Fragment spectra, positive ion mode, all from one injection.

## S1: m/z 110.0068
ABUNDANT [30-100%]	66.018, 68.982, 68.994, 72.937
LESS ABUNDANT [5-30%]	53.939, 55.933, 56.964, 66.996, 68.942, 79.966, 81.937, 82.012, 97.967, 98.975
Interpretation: Reads as inorganic or metal-containing ion. This scan alone may not settle the call. Confidence 0.78. RT 0.3 min.

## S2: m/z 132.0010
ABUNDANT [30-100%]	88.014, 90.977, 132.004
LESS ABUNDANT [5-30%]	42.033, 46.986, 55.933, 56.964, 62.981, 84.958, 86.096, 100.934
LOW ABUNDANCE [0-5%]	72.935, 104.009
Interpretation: Reads as inorganic or metal-containing ion. This scan alone may not settle the call. Confidence 0.78. RT 0.3 min.

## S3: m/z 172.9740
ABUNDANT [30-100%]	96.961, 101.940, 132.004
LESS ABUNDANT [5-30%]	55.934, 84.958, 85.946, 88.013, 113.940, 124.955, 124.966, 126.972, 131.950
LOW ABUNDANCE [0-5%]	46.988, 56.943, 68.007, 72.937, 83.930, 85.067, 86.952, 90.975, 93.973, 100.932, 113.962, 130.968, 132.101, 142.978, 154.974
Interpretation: Reads as inorganic or metal-containing ion. Confidence 0.80. RT 0.4 min.

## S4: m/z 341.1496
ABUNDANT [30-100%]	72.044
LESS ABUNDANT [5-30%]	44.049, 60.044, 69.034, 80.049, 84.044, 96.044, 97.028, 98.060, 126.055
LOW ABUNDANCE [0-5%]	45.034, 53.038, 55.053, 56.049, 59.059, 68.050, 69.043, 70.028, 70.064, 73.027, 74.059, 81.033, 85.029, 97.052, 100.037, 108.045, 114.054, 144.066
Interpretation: Small ions: 84.044 C4H6NO+, 80.049 C5H6N+, 72.044 C3H6NO+, 69.034 C4H5O+, 60.044 C2H6NO+, 44.049 C2H6N+. Candidate ion formulas, none certain: C19H21N2O4+ (score 0.31, explains 91%). RT 0.9 min.

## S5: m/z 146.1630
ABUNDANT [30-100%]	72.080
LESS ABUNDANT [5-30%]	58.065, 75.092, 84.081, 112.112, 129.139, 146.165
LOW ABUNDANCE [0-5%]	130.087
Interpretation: Small ions: 72.080 C4H10N+. RT 1.0 min.

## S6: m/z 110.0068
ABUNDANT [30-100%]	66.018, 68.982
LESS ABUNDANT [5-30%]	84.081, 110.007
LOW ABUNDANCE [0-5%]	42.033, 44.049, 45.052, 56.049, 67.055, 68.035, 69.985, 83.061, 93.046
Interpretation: Reads as inorganic or metal-containing ion. This scan alone may not settle the call. Confidence 0.76. RT 1.0 min.

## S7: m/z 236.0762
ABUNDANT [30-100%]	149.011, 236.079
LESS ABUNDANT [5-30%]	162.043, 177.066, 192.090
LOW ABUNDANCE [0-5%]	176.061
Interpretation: Unknown. RT 1.0 min.

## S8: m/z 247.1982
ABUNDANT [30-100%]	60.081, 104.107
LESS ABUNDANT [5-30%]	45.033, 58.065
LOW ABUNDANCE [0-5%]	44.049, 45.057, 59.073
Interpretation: Small ions: 45.033 C2H5O+. RT 1.1 min.

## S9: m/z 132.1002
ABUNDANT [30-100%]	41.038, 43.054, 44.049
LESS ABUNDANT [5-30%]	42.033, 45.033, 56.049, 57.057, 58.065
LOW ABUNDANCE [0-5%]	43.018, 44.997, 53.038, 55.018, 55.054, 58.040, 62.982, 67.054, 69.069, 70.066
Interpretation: Likely formula C6H13NO2 ([M+H]+, ion C6H14NO2+). Confidence 0.86. RT 1.2 min.
Candidates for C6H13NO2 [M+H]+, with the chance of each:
Leucine, CC(C)CC(N)C(=O)O 0.15
Norleucine, CCCCC(N)C(=O)O 0.06
other 0.79
Peak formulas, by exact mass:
58.065 C3H8N+
56.049 C3H6N+
45.033 C2H5O+
44.049 C2H6N+
43.054 C3H7+
42.033 C2H4N+
41.038 C3H5+

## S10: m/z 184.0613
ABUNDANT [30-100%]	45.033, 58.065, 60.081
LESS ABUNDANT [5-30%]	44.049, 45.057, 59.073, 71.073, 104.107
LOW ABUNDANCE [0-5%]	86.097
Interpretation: Small ions: 58.065 C3H8N+, 45.033 C2H5O+, 44.049 C2H6N+. RT 1.2 min.

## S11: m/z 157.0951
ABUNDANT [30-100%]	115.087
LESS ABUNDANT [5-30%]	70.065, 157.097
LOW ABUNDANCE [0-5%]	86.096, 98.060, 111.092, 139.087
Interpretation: Likely formula C7H12N2O2 ([M+H]+, ion C7H13N2O2+). Confidence 0.84. RT 1.3 min.
Peak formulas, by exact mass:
157.097 C7H13N2O2+ precursor
139.087 C7H11N2O+
115.087 C5H11N2O+
70.065 C4H8N+

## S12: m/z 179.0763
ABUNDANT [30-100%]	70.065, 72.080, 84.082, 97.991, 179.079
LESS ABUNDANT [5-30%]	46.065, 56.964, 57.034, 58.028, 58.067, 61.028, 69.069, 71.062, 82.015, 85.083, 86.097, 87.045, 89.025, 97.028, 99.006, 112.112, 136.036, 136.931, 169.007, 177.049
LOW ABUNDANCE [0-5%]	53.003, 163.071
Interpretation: Small ions: 87.045 C4H7O2+, 72.080 C4H10N+, 69.069 C5H9+, 58.028 C2H4NO+, 57.034 C3H5O+. RT 1.4 min.

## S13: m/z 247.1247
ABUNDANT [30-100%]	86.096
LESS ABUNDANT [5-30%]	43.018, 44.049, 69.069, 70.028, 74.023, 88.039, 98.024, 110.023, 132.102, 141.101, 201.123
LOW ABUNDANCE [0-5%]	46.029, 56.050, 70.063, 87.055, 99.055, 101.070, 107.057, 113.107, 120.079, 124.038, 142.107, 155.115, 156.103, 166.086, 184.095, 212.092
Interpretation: Small ions: 86.096 C5H12N+, 69.069 C5H9+, 44.049 C2H6N+, 43.018 C2H3O+. RT 1.7 min.

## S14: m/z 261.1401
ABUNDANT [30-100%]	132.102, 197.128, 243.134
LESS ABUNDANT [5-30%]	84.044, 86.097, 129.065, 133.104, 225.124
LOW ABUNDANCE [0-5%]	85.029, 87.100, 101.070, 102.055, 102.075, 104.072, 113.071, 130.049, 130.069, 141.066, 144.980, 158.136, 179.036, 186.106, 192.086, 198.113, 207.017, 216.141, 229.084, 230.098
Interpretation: Small ions: 86.097 C5H12N+. RT 1.8 min.

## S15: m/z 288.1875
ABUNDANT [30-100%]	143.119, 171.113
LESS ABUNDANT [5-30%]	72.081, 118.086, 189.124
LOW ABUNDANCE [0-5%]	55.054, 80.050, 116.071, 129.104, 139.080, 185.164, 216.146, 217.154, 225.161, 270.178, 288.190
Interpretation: Small ions: 143.119 C7H15N2O+, 118.086 C5H12NO2+, 72.081 C4H10N+. RT 1.8 min.

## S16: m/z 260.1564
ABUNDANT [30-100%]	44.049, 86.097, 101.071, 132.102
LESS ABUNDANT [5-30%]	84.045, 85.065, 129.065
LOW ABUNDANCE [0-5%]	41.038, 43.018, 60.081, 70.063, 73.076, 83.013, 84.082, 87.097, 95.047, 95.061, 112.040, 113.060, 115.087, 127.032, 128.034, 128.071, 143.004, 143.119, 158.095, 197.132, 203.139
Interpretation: Small ions: 132.102 C6H14NO2+, 44.049 C2H6N+. RT 1.8 min.

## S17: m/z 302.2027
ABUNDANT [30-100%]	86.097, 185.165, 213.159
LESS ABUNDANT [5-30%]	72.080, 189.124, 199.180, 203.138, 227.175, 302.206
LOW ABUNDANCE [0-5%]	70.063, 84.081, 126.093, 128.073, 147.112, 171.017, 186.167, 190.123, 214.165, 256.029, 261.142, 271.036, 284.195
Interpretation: Small ions: 86.097 C5H12N+, 72.080 C4H10N+. RT 1.9 min.

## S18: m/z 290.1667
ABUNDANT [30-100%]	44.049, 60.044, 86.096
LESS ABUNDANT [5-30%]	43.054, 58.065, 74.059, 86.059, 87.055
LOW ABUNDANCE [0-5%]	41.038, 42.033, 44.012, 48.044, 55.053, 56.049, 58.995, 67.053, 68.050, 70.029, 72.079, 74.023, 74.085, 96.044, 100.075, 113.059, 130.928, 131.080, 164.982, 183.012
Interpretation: Candidate ion formulas, none certain: C16H21FN3O+ (score 0.79, explains 86%). The first would be C16H20FN3O as [M+H]+. Assuming C16H21FN3O+: peaks explained: 87.055 C3H7N2O+, 86.096 C5H12N+, 86.059 C4H8NO+, 74.059 C3H8NO+, 68.050 C4H6N+, 60.044 C2H6NO+, 58.065 C3H8N+, 56.049 C3H6N+, 44.049 C2H6N+, 43.054 C3H7+, 42.033 C2H4N+. RT 1.9 min.

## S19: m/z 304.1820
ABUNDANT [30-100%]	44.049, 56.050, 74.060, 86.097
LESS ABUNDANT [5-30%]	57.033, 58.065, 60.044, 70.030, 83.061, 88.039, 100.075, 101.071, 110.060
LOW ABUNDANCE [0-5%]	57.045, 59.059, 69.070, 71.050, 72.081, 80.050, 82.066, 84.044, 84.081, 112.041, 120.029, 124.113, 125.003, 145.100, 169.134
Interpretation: Small ions: 101.071 C4H9N2O+, 88.039 C3H6NO2+, 86.097 C5H12N+, 83.061 C4H7N2+, 74.060 C3H8NO+, 60.044 C2H6NO+, 58.065 C3H8N+, 57.033 C3H5O+, 56.050 C3H6N+, 44.049 C2H6N+. RT 1.9 min.

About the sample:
Organism or sample type: Penicillium atrosanguineum
MS platform: 6545 Q-TOF LC/MS
Preparation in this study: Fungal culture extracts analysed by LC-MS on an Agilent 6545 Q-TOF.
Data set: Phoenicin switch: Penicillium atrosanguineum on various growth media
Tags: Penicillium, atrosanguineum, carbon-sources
